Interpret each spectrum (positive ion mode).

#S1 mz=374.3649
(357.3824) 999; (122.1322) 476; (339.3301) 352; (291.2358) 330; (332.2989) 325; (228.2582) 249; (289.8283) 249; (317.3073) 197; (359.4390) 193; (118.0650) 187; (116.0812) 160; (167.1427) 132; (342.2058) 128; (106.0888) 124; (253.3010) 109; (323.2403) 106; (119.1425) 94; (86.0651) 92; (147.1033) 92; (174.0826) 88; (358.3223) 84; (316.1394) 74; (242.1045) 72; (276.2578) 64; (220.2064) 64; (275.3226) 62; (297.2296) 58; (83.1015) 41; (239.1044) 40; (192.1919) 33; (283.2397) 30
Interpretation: Tentative composition C22H48NO3+. Much of the strong signal is not assigned to this ion. Retention 10.4 min.

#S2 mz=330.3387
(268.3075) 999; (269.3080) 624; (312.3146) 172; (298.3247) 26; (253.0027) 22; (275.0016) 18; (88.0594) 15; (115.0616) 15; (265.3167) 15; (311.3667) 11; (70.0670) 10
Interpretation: Ion formula C20H44NO2+; adduct and structure open. Much of the strong signal is not assigned to this ion. Retention 10.4 min.

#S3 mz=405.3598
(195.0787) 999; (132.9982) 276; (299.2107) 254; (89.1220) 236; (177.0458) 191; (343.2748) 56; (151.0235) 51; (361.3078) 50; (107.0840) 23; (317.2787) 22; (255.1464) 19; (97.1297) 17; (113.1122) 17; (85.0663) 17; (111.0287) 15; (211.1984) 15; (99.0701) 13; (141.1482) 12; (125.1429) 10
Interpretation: Ion formula C23H49O5+; adduct and structure open. A better scan would help confirm this. Retention 10.5 min.

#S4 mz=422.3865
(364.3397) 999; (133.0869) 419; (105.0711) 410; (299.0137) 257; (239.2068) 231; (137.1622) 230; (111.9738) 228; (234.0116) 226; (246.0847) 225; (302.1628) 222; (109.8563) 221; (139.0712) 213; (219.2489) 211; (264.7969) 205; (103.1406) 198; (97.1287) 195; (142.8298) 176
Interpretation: Tentative composition C23H52NO5+. A better scan would help confirm this. Retention 10.5 min.

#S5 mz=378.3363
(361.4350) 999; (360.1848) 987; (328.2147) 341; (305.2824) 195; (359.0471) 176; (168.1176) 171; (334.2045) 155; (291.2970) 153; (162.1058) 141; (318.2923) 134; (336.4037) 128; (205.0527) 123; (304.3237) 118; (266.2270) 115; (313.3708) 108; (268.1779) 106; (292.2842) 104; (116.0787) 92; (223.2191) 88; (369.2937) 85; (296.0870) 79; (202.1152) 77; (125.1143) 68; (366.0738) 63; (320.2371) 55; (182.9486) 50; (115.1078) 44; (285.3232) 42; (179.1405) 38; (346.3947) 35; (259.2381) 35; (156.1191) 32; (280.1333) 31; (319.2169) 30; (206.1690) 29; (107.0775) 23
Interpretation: Tentative composition C22H45NNaO2+. Another ion of the same compound would help confirm this. Much of the strong signal is not assigned to this ion. Retention 10.6 min.

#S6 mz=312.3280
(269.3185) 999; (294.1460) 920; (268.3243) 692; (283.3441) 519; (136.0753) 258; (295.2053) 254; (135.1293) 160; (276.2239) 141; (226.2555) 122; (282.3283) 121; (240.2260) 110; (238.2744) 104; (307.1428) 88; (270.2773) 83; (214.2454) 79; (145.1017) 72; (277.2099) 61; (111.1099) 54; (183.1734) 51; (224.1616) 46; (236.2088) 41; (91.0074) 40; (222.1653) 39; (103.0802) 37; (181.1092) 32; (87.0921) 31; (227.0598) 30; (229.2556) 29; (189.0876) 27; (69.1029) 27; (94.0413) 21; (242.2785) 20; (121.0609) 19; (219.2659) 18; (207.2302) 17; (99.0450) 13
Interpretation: Tentative composition C20H42NO+. A better scan would help confirm this. Much of the strong signal is not assigned to this ion. Retention 10.6 min.

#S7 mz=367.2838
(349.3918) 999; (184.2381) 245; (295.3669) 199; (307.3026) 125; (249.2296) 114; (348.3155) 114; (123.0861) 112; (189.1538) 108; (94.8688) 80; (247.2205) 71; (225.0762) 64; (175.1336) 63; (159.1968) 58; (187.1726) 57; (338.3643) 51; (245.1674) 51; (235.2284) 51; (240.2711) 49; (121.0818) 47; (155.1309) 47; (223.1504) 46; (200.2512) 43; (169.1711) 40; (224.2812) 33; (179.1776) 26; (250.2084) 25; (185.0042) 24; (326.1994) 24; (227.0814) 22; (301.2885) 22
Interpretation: Ion formula C20H40NaO4+; adduct and structure open. Another ion of the same compound would help confirm this. Much of the strong signal is not assigned to this ion. Retention 10.7 min.

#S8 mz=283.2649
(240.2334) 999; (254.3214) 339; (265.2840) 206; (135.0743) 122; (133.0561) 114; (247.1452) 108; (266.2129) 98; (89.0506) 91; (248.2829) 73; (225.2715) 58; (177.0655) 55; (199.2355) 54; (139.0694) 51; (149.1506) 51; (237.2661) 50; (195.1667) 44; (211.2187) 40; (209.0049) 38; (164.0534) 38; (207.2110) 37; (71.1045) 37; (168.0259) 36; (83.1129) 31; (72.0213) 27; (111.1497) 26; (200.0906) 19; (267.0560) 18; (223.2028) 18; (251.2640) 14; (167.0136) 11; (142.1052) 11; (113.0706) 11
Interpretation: Tentative composition C18H35O2+. A better scan would help confirm this. Much of the strong signal is not assigned to this ion. Retention 10.7 min.

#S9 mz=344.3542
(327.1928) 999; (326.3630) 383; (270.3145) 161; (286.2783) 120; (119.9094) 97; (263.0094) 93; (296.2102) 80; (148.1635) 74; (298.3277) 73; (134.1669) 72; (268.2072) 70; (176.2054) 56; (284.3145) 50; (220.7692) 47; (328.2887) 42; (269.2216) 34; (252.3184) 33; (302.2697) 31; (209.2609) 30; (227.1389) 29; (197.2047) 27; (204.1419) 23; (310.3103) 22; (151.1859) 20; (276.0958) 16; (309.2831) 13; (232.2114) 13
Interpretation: Tentative composition C21H46NO2+. Much of the strong signal is not assigned to this ion. Retention 10.7 min.

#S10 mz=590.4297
(133.0866) 999; (291.2328) 653 "C19H31O2+"; (247.2070) 432 "C17H27O+"; (165.0919) 363 "C10H13O2+"; (177.1120) 218; (121.0655) 180 "C8H9O+"; (147.0810) 139 "C10H11O+"; (209.1187) 131 "C12H17O3+"; (447.2626) 116 "C22H39O9+ (C9H21N lost)"; (563.4161) 85; (128.9539) 70; (520.2548) 66; (402.3025) 62; (273.2221) 60 "C19H29O+"; (504.9981) 60; (117.1523) 60; (115.8489) 59; (350.3559) 58; (451.4207) 56; (117.0524) 55; (156.8855) 52; (485.3101) 51; (127.8624) 48
Interpretation: Tentatively CCCCCCCCCc1ccc(OCCOCCOCCOCCOCCOCCOCCOCCO)cc1 or a related isomer (C31H56O9, [M+NH4]+). Retention 10.7 min.
Possible structures for C31H56O9 [M+NH4]+ (probability): CCCCCCCCCc1ccc(OCCOCCOCCOCCOCCOCCOCCOCCO)cc1 0.33; CCC(C)CCC(CC)c1ccc(OCCOCCOCCOCCOCCOCCOCCOCCO)cc1 0.04; CCCCCCC(C)(C)c1ccc(OCCOCCOCCOCCOCCOCCOCCOCCO)cc1 0.04; CCCCC(CCCC)c1ccc(OCCOCCOCCOCCOCCOCCOCCOCCO)cc1 0.03; other 0.56

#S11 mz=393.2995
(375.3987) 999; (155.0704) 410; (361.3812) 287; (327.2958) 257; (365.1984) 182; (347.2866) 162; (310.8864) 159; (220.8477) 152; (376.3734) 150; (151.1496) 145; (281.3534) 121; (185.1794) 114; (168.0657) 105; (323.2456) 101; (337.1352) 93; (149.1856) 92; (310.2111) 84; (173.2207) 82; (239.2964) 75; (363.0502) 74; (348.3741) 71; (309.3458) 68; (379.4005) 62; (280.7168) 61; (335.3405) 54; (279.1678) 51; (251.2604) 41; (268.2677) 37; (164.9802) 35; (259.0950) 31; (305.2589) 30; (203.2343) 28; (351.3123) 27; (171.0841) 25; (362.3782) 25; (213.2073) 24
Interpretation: Tentative composition C22H42NaO4+. Another ion of the same compound would help confirm this. Much of the strong signal is not assigned to this ion. Retention 10.7 min.

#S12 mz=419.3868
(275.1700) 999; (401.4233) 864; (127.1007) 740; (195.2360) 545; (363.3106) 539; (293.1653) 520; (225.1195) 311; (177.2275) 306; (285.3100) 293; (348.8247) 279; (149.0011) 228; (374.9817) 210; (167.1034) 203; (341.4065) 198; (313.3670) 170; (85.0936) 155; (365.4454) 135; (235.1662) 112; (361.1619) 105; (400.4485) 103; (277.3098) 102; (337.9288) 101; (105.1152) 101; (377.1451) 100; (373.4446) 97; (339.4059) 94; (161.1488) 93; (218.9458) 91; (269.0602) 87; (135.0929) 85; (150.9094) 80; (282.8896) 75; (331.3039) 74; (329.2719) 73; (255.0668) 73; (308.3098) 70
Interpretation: Tentative composition C23H51N2O4+. Another ion of the same compound would help confirm this. Much of the strong signal is not assigned to this ion. Retention 10.8 min.

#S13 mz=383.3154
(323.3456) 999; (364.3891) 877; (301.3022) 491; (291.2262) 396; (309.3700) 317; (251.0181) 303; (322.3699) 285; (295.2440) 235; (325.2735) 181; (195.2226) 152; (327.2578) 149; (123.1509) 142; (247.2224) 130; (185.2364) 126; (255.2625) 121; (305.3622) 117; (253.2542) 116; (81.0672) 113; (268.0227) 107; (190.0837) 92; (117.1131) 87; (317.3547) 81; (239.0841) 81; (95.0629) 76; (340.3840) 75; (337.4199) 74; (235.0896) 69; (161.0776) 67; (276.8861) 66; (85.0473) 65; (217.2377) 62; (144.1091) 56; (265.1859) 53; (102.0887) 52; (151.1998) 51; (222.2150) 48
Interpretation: Ion formula C21H44NaO4+; adduct and structure open. Another ion of the same compound would help confirm this. Much of the strong signal is not assigned to this ion. Retention 10.8 min.

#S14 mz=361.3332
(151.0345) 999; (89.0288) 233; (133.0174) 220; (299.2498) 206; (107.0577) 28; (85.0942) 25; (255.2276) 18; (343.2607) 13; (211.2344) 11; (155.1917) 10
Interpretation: Ion formula C21H45O4+; adduct and structure open. A better scan would help confirm this. Much of the strong signal is not assigned to this ion. Retention 10.8 min.

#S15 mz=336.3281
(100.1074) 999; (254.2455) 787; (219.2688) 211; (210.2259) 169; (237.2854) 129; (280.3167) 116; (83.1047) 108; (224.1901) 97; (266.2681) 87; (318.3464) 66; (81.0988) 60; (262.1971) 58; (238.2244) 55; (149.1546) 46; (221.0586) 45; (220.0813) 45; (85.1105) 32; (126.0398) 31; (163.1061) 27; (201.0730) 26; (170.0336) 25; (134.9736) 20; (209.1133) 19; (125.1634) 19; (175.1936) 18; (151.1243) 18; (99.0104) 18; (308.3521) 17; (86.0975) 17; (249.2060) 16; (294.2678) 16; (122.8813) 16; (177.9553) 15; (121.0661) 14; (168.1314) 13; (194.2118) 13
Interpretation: Tentative composition C22H42NO+. A better scan would help confirm this. Much of the strong signal is not assigned to this ion. Retention 10.8 min.

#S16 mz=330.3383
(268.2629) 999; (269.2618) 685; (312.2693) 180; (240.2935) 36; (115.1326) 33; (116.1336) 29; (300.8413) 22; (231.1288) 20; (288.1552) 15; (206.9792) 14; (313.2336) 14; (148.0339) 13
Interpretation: Ion formula C20H44NO2+; adduct and structure open. Retention 10.9 min.

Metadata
Source: Homo sapiens
Instrument: LTQ Orbitrap Velos
Preparation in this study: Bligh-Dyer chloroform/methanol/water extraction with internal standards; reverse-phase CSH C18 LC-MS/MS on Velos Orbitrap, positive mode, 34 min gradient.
Sample metadata: time: 48 h; strain: HEK293T; treatment: GFP plasmid; material: cells
Data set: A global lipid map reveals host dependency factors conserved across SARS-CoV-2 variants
